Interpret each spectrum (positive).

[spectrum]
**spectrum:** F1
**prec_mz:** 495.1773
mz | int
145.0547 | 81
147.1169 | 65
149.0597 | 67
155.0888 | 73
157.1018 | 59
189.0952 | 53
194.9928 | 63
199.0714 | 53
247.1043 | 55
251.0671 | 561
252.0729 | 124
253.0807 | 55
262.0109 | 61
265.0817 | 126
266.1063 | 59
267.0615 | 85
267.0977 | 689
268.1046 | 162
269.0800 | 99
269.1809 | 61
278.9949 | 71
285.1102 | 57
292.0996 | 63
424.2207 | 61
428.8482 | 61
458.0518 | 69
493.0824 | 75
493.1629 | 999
Small ions: 157.1018 C12H13+, 147.1169 C11H15+. No confident formula. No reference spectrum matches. tR 6.7 min.

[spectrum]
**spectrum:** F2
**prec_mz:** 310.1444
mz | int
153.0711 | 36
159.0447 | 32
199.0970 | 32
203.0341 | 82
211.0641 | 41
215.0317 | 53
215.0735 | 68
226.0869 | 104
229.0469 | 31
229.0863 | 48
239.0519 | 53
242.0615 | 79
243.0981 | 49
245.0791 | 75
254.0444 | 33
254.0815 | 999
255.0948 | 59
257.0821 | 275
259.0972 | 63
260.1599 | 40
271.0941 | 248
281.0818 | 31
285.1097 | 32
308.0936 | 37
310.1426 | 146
C19H20NO3+; most likely C19H19NO3 as [M+H]+. No structure assigned. tR 6.7 min.
Fragment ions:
  310.1426 C19H20NO3+ (precursor)
  254.0815 C15H12NO3+
  229.0863 C14H13O3+
  226.0869 C14H12NO2+

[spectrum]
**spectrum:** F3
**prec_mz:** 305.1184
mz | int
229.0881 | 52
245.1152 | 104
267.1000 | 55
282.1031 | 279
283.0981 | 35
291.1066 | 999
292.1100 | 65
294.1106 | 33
Tentative formulas, best first: C17H21O3S+ (score 0.09, explains 42%). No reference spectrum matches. tR 6.7 min.

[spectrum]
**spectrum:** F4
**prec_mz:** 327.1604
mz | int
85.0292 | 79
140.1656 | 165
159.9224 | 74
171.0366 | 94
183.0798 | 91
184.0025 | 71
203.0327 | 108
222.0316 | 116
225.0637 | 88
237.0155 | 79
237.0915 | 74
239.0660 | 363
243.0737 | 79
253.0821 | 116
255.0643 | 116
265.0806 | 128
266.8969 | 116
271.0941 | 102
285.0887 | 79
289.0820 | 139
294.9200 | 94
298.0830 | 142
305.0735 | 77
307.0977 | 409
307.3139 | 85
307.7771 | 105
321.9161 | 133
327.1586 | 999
Tentative composition C20H23O4+. This scan alone may not settle the call. Much of the strong signal is not assigned to this ion. tR 2.9 min.

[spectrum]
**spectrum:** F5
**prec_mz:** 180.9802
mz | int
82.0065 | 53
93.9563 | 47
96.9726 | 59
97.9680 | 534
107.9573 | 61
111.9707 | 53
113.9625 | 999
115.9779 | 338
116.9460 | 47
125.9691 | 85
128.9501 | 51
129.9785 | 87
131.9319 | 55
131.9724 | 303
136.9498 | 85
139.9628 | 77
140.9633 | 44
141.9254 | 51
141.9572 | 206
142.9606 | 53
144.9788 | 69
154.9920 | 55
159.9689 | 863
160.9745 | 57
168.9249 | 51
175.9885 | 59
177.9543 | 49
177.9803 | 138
Reads as inorganic or metal-containing ion. tR 15.0 min.

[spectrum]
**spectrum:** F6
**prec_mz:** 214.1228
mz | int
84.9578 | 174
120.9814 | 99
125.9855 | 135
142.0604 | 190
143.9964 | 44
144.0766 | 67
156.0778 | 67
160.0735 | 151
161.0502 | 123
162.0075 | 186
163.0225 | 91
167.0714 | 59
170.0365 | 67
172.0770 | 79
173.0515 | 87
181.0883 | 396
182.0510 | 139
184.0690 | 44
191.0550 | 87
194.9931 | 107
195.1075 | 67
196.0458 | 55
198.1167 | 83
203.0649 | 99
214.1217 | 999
Tentative composition C14H16NO+. tR 4.5 min.

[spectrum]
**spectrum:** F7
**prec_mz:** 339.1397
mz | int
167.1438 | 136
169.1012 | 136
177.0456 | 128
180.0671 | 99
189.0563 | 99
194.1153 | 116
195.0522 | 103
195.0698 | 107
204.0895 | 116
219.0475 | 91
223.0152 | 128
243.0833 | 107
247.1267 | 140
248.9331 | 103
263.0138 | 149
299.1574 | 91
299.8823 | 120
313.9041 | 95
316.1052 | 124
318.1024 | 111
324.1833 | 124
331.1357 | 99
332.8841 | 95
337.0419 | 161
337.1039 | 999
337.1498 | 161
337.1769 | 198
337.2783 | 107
Small ions: 169.1012 C13H13+, 167.1438 C11H19O+. No confident formula. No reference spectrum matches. tR 7.5 min.

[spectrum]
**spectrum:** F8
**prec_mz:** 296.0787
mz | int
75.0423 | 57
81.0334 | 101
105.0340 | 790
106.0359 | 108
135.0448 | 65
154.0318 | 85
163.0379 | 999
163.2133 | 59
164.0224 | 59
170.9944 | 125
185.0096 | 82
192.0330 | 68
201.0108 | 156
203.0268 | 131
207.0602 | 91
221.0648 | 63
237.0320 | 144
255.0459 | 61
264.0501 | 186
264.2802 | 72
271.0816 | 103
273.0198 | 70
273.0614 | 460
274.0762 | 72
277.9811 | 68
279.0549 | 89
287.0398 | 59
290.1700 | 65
No confident formula. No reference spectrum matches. tR 1.6 min.

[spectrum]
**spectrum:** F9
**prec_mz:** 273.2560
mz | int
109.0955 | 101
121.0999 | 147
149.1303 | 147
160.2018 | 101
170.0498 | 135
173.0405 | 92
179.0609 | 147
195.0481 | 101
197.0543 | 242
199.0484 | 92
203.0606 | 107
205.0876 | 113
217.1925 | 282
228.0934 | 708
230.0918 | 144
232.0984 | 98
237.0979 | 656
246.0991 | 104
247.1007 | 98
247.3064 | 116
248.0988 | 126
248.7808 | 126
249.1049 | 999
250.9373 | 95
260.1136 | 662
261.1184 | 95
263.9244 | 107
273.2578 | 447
Composition C20H33+; not identified further. This scan alone may not settle the call. Much of the strong signal is not assigned to this ion. tR 9.8 min.

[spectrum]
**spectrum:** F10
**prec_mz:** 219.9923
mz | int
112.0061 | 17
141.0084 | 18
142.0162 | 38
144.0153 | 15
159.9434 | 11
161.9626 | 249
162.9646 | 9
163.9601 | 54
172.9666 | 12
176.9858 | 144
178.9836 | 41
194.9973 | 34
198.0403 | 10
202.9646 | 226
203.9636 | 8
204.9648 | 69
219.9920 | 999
Precursor loses NH3 to 202.9646, HNCO to 176.9858. Tentative formulas, best first: C6H6NO6S+ (score 0.10, explains 41%). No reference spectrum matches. tR 3.5 min.

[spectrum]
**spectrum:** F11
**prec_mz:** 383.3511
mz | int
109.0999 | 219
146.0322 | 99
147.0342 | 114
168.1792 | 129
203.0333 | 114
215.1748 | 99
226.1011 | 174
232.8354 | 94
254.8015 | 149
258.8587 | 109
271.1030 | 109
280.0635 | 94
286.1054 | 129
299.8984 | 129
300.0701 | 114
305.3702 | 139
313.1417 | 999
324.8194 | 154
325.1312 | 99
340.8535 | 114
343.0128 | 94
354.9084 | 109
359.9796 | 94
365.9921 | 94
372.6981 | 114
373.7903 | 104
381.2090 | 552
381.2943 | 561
Tentative composition C24H47O3+. This ion alone may not settle the call. Much of the strong signal is not assigned to this ion. tR 10.5 min.

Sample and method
Organism: Citrus sinensis
MS platform: maXis 4G
Preparation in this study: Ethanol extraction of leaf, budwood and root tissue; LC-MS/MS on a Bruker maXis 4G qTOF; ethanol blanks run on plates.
Genotype: rootstock Swingle
Setting: orchard grove
Strain: Hamlin scion
Health: Survivor
Extract: ethanol
Disease rating: 1.5
Material: Roots
Dataset: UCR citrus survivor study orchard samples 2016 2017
